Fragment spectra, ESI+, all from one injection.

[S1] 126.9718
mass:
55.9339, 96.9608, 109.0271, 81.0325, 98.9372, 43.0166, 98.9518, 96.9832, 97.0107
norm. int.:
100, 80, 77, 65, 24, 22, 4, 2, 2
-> Ion formula probably C3H5Cl2O+. This scan alone may not settle the call. Some main peaks are unassigned, so the spectrum may be mixed. Retention time: 16 s.

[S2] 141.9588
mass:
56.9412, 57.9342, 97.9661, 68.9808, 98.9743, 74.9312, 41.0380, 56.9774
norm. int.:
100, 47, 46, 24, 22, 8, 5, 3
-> Reads as inorganic or metal-containing ion. Retention time: 21 s.

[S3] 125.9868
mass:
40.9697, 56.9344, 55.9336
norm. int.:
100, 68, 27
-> Reads as inorganic or metal-containing ion. Retention time: 19 s.

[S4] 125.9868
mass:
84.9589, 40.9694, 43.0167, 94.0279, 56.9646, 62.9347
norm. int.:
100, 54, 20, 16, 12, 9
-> Reads as inorganic or metal-containing ion. Retention time: 11 s.

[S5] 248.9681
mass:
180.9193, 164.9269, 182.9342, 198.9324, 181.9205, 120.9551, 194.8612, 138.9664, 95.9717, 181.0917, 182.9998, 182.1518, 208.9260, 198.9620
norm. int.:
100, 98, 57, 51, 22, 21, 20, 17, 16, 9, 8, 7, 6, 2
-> Reads as inorganic or metal-containing ion. Retention time: 8 s.

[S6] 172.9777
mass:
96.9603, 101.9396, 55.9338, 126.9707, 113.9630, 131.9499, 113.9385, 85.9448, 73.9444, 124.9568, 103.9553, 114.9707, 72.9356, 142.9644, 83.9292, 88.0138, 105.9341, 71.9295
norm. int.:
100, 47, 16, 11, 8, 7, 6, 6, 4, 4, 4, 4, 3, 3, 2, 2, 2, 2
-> Reads as inorganic or metal-containing ion. Retention time: 12 s.

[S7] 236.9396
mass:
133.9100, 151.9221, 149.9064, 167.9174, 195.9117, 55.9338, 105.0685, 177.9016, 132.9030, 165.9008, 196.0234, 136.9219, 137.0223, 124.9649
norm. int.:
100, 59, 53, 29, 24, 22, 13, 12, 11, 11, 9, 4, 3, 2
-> Reads as inorganic or metal-containing ion. Retention time: 12 s.

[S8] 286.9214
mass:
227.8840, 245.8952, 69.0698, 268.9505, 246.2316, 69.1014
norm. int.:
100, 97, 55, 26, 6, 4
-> Reads as inorganic or metal-containing ion. Retention time: 11 s.

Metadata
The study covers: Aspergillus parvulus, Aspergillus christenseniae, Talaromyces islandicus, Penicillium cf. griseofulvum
Instrument: 6545 Q-TOF LC/MS
Study: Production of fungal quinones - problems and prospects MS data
